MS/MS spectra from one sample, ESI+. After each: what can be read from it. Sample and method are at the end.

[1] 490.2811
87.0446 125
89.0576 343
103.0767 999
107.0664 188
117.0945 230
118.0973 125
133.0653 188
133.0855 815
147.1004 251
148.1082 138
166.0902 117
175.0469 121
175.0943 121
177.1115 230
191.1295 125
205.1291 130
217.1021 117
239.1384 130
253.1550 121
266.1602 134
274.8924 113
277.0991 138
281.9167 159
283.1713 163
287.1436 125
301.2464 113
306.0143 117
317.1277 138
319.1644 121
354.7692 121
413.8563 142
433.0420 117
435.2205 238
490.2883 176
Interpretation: Fragments with one fitting formula: 118.0973 C4H12N3O+, 87.0446 C4H7O2+. It comes off at 217 s.

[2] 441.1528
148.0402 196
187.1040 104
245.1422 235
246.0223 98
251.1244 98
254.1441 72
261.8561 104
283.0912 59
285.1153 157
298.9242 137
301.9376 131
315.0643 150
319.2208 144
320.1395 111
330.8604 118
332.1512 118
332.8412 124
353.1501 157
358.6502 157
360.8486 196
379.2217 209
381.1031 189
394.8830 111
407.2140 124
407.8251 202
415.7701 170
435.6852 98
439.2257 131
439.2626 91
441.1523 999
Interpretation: Tentative composition C22H26NaO8+. Another ion of the same compound would help confirm this. Much of the strong signal is not assigned to this ion. It comes off at 219 s.

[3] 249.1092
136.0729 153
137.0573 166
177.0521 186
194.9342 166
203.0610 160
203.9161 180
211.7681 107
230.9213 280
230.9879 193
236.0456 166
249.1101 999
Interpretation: Tentative composition C12H18NaO4+. Another ion of the same compound would help confirm this. It comes off at 221 s.

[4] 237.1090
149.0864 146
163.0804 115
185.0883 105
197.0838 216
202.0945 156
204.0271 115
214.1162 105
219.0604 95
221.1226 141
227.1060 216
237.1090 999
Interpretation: Composition C11H18NaO4+; not identified further. Another ion of the same compound would help confirm this. Much of the strong signal is not assigned to this ion. It comes off at 227 s.

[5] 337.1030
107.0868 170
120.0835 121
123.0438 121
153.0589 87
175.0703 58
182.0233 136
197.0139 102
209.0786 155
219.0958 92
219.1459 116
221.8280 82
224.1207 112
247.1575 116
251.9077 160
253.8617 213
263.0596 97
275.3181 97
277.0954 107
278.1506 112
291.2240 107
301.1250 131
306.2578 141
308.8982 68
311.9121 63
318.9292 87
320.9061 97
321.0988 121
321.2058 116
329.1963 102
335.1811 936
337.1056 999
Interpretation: Tentative composition C18H18NaO5+. Another ion of the same compound would help confirm this. It comes off at 231 s.

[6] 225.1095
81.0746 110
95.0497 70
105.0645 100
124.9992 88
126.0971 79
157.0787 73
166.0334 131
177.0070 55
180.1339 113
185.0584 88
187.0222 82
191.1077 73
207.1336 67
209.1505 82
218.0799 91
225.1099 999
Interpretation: Tentative composition C10H18NaO4+. Another ion of the same compound would help confirm this. It comes off at 234 s.

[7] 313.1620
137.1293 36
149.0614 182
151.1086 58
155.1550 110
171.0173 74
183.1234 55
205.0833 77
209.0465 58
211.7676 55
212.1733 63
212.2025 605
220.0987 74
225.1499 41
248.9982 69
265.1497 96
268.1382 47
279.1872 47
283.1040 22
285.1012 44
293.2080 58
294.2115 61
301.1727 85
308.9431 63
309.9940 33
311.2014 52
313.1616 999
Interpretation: Composition C14H26NaO6+; not identified further. Another ion of the same compound would help confirm this. It comes off at 239 s.

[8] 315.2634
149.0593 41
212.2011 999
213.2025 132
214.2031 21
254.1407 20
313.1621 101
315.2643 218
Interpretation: Composition C17H35N2O3+; not identified further. This scan alone may not settle the call. It comes off at 241 s.
Peak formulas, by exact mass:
m/z 149.0593 C9H9O2+ loss of C8H26N2O
m/z 212.2011 C13H26NO+ loss of C4H9NO2
m/z 315.2643 precursor
Chance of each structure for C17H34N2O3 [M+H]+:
2-[3-(decanoylamino)propyl-dimethylazaniumyl]acetate, CCCCCCCCCC(=O)NCCC[N+](C)(C)CC(=O)[O-] 0.48
not listed 0.52

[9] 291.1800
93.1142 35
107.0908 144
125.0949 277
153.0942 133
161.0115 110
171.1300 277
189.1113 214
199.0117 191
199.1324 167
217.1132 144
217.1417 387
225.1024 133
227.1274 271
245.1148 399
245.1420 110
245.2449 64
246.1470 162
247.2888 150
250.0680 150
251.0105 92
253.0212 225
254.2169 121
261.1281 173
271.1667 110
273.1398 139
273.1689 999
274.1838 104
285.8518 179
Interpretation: Composition C14H27O6+; not identified further. This scan alone may not settle the call. Much of the strong signal is not assigned to this ion. It comes off at 241 s.

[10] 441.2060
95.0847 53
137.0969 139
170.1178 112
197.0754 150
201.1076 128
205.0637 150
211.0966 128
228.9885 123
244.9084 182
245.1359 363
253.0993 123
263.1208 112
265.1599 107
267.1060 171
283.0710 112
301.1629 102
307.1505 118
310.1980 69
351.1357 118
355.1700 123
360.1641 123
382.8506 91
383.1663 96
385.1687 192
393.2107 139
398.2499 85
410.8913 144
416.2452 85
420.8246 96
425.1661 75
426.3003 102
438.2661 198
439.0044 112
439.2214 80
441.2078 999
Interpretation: Composition C20H34NaO9+; not identified further. Another ion of the same compound would help confirm this. It comes off at 244 s.

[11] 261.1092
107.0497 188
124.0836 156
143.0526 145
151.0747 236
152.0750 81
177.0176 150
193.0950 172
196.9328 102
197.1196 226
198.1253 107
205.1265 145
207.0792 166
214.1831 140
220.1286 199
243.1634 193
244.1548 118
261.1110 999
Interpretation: Tentative composition C13H18NaO4+. Another ion of the same compound would help confirm this. It comes off at 245 s.

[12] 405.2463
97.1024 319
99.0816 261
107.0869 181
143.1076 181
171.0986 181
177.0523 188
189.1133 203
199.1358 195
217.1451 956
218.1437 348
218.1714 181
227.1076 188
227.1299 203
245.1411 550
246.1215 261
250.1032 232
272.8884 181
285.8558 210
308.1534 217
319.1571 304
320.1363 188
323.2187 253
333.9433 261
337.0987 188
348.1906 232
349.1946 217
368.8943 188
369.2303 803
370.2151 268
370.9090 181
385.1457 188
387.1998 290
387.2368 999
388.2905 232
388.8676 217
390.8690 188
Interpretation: Composition C20H37O8+; not identified further. This scan alone may not settle the call. It comes off at 249 s.

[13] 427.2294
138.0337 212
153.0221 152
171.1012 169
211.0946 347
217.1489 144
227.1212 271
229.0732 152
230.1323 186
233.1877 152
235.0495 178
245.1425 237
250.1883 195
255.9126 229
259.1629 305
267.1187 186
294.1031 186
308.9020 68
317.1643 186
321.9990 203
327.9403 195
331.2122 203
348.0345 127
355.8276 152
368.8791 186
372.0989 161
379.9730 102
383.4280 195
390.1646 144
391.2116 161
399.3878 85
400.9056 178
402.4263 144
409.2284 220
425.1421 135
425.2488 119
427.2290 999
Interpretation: Composition C20H36NaO8+; not identified further. Another ion of the same compound would help confirm this. Much of the strong signal is not assigned to this ion. It comes off at 249 s.

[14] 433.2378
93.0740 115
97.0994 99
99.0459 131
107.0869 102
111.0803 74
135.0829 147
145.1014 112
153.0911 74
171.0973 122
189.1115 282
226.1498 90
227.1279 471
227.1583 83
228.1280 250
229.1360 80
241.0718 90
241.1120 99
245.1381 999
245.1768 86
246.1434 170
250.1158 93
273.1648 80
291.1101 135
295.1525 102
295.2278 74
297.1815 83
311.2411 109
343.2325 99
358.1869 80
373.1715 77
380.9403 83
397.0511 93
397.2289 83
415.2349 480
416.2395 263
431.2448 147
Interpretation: Tentative composition C21H37O9+. It comes off at 257 s.
Peak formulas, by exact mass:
m/z 97.0994 C7H13+
m/z 99.0459 C5H7O2+
m/z 107.0869 C8H11+
m/z 111.0803 C7H11O+
m/z 145.1014 C11H13+
m/z 153.0911 C9H13O2+
m/z 189.1115 C9H17O4+
m/z 227.1279 C12H19O4+
m/z 245.1381 C12H21O5+ loss of C9H16O4
m/z 245.1768 C13H25O4+ loss of C8H12O5
m/z 291.1101 C12H19O8+ loss of C9H18O
m/z 295.2278 C18H31O3+ loss of C3H6O6
m/z 415.2349 C21H35O8+ loss of H2O

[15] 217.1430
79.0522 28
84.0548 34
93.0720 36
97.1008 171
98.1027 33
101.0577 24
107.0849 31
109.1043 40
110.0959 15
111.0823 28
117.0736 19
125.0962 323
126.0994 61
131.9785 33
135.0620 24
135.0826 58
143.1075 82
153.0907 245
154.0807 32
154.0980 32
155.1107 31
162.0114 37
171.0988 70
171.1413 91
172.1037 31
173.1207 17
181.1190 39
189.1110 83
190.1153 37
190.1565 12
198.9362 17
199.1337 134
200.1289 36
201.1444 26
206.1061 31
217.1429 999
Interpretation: C11H21O4+; most likely C11H20O4 as [M+H]+. No structure assigned. This scan alone may not settle the call. It comes off at 258 s.
Peak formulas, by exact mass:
m/z 97.1008 C7H13+ loss of C4H8O4
m/z 107.0849 C8H11+ loss of C3H10O4
m/z 111.0823 C7H11O+ loss of C4H10O3
m/z 125.0962 C8H13O+ loss of C3H8O3
m/z 143.1075 C8H15O2+ loss of C3H6O2
m/z 153.0907 C9H13O2+ loss of C2H8O2
m/z 189.1110 C9H17O4+ loss of C2H4
m/z 199.1337 C11H19O3+ loss of H2O
m/z 217.1429 precursor
Chance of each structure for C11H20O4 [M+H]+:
azelaic acid monoethyl ester, CCOC(=O)CCCCCCCC(=O)O 0.38
not listed 0.62

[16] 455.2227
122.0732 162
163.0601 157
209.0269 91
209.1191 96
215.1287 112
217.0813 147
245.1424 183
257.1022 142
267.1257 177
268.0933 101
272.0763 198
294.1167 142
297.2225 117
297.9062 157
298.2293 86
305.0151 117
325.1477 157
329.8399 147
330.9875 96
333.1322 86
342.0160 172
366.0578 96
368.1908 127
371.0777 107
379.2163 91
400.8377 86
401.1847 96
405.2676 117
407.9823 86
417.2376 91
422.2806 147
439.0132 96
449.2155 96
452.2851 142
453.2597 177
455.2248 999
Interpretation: Tentative composition C21H36NaO9+. Another ion of the same compound would help confirm this. It comes off at 262 s.

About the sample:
Species: Homo sapiens
MS platform: maXis
Material: skin swab, upper back
Method: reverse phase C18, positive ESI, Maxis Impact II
Clinical group: healthy
Time: Week 6
Dataset: Lululemon clothes study
